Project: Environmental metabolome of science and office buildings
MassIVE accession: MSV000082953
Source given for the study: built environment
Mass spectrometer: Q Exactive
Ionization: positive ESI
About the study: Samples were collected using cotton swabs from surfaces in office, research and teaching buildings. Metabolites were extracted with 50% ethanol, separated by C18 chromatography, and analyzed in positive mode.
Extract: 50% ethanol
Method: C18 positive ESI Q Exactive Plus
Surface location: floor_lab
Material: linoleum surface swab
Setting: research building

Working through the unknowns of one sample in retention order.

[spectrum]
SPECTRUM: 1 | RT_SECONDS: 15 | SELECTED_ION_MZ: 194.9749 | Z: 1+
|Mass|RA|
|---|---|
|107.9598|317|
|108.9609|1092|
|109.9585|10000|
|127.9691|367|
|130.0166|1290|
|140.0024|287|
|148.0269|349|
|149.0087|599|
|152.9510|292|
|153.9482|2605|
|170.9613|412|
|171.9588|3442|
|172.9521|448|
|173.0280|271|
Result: Reads as inorganic or metal-containing ion. (p = 0.80)

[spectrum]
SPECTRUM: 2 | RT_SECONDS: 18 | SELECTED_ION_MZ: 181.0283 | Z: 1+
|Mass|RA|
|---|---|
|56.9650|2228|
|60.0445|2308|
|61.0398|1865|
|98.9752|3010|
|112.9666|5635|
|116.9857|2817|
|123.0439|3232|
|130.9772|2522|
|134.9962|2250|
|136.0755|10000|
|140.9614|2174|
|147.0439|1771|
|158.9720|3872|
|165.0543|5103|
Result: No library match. Formula: undetermined. Neutral losses: C5H8 to 112.9666. By mass alone: 60.0445 C2H6NO+.

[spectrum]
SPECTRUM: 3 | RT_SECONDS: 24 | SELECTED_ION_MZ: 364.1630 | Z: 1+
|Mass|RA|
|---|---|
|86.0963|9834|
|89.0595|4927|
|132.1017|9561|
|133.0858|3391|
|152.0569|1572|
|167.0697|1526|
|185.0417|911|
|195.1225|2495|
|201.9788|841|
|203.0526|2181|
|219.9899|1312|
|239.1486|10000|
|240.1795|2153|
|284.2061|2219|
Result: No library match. Ranked ion formulas (unconfirmed): C14H27N3O6P+ (65% of fragment height). Neutral losses: SO3 to 284.2061. By mass alone: 133.0858 C6H13O3+, 132.1017 C6H14NO2+, 89.0595 C4H9O2+, 86.0963 C5H12N+. Commonly read as 133.0858 (polyethylene glycol unit), 89.0595 (polyethylene glycol unit), 86.0963 (leucine or isoleucine immonium), though other structures fit.

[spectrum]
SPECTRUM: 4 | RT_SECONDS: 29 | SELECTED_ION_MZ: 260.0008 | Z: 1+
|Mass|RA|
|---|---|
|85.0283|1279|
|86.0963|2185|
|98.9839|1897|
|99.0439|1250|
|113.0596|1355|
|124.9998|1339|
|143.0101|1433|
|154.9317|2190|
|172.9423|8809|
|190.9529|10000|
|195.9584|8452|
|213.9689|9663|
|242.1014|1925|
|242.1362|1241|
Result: Reads as inorganic or metal-containing ion. This scan alone may not settle the call. (p = 0.78)

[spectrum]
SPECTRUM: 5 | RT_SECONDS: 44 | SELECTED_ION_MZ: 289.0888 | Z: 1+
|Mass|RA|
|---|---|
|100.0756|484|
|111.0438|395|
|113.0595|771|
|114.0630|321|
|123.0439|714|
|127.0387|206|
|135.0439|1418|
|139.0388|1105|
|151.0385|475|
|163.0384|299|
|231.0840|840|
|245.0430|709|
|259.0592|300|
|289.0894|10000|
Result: Ion formula probably C10H18NaO8+. This ion alone may not settle the call. (p = 0.75).
Annotated peaks: 111.0438 C6H7O2+; 113.0595 C6H9O2+; 123.0439 C7H7O2+; 127.0387 C6H7O3+; 135.0439 C8H7O2+; 139.0388 C7H7O3+; 151.0385 C8H7O3+; 163.0384 C9H7O3+; 231.0840 C8H16NaO6+ (loss of C2H2O2); 289.0894 C10H18NaO8+ (precursor)

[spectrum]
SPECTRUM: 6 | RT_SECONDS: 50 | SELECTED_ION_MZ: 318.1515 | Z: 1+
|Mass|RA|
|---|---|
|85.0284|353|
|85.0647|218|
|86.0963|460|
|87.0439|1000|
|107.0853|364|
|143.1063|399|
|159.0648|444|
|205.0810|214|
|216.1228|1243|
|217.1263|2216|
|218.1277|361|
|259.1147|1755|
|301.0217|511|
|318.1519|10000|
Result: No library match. Formula: undetermined. By mass alone: 143.1063 C8H15O2+, 107.0853 C8H11+, 87.0439 C4H7O2+, 86.0963 C5H12N+, 85.0647 C5H9O+, 85.0284 C4H5O2+. Commonly read as 86.0963 (leucine or isoleucine immonium), though other structures fit.

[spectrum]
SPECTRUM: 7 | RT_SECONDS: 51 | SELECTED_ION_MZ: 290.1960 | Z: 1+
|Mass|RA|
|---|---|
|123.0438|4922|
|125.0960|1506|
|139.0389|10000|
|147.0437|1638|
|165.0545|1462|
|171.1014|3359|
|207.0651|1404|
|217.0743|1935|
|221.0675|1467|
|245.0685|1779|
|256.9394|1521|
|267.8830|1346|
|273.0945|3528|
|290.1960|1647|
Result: Ion formula probably C14H28NO5+. This spectrum alone may not be enough to confirm it. (p = 0.58).
Annotated peaks: 123.0438 C7H7O2+; 125.0960 C8H13O+; 139.0389 C7H7O3+; 147.0437 C9H7O2+; 171.1014 C9H15O3+; 290.1960 C14H28NO5+ (precursor)

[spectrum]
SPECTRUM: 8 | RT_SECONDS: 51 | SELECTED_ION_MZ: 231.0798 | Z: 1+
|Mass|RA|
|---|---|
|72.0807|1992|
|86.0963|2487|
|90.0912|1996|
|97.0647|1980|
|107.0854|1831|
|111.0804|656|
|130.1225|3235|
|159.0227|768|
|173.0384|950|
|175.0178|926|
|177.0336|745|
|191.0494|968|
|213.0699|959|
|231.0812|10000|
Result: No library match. Formula: undetermined. Neutral losses: H2O to 213.0699, C4H8 to 175.0178. By mass alone: 111.0804 C7H11O+, 107.0854 C8H11+, 97.0647 C6H9O+, 90.0912 C4H12NO+, 86.0963 C5H12N+, 72.0807 C4H10N+. Commonly read as 86.0963 (leucine or isoleucine immonium), though other structures fit.

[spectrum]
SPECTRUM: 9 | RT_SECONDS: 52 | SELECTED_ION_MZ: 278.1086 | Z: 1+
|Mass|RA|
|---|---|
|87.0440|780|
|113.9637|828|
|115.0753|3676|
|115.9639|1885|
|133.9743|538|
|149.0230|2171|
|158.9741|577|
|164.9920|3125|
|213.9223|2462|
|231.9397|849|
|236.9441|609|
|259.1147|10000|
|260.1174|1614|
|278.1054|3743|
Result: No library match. Formula: undetermined.

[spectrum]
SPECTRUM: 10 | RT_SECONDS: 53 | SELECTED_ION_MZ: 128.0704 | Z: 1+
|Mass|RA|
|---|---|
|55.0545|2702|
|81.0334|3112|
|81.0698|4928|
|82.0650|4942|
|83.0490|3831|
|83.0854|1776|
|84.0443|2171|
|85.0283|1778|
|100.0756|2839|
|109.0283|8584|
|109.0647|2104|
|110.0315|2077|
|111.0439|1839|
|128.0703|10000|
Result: Ion formula C6H10NO2+; adduct and structure open. (p = 1.00).
Annotated peaks: 55.0545 C4H7+ (loss of C2H3NO2); 81.0334 C5H5O+ (loss of CH5NO); 82.0650 C5H8N+ (loss of CH2O2); 83.0490 C5H7O+ (loss of CH3NO); 84.0443 C4H6NO+ (loss of C2H4O); 85.0283 C4H5O2+ (loss of C2H5N); 100.0756 C5H10NO+ (loss of CO); 111.0439 C6H7O2+ (loss of NH3); 128.0703 C6H10NO2+ (precursor)

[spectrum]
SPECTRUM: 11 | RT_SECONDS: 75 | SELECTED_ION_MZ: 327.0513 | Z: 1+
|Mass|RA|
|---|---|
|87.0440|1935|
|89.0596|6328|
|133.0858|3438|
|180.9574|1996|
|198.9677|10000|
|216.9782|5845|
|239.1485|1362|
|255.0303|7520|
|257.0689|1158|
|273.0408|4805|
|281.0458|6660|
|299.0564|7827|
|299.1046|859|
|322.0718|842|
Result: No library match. Formula: undetermined. Neutral losses: CO to 299.0564, CH2O2 to 281.0458. By mass alone: 89.0596 C4H9O2+, 87.0440 C4H7O2+. Commonly read as 89.0596 (polyethylene glycol unit), though other structures fit.

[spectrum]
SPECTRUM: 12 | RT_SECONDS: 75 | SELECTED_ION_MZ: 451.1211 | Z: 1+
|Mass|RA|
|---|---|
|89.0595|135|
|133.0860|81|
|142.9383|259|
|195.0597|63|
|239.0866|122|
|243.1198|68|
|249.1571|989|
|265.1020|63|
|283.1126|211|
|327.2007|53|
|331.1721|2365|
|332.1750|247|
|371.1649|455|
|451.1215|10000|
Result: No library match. Formula: undetermined. Neutral losses: SO3 to 371.1649. By mass alone: 89.0595 C4H9O2+.

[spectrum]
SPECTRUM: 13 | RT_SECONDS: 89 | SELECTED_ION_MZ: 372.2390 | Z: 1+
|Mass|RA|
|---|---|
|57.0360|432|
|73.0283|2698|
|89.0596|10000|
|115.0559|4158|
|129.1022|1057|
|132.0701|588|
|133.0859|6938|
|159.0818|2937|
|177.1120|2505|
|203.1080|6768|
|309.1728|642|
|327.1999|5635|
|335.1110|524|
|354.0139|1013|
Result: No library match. Formula: undetermined. By mass alone: 133.0859 C6H13O3+, 129.1022 C6H13N2O+, 89.0596 C4H9O2+, 73.0283 C3H5O2+. Commonly read as 133.0859 (polyethylene glycol unit), 89.0596 (polyethylene glycol unit), though other structures fit.

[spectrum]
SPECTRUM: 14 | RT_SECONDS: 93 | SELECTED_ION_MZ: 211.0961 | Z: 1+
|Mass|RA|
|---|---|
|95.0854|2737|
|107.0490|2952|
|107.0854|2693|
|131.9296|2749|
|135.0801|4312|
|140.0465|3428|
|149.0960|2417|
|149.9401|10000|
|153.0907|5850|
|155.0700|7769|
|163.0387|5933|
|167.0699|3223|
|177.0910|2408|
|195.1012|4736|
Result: C11H15O4+; most likely C11H14O4 as [M+H]+. No structure assigned. (p = 0.78).
Annotated peaks: 95.0854 C7H11+; 107.0490 C7H7O+; 107.0854 C8H11+; 135.0801 C9H11O+ (loss of C2H4O3); 140.0465 C7H8O3+•; 149.0960 C10H13O+ (loss of CH2O3); 153.0907 C9H13O2+ (loss of C2H2O2); 155.0700 C8H11O3+ (loss of C3H4O); 163.0387 C9H7O3+ (loss of C2H8O); 167.0699 C9H11O3+ (loss of C2H4O)

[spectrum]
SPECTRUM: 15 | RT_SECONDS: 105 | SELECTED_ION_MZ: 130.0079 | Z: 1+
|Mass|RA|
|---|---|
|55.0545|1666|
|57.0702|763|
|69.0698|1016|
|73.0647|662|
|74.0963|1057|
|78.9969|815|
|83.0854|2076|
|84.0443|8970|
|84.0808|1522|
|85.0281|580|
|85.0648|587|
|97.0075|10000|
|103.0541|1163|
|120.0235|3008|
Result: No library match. Formula: undetermined. By mass alone: 85.0281 C4H5O2+.
